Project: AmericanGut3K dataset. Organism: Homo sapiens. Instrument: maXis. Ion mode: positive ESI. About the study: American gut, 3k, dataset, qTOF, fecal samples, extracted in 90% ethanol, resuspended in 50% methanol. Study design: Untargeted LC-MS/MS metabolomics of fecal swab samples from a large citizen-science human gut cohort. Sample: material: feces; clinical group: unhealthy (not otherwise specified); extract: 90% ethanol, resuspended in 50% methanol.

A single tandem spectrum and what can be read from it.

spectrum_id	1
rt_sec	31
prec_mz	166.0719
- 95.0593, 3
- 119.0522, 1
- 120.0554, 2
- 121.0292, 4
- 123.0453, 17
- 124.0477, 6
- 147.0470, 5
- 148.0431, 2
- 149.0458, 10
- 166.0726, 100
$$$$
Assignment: C6H8N5O+; most likely C6H7N5O as [M+H]+. No structure assigned.
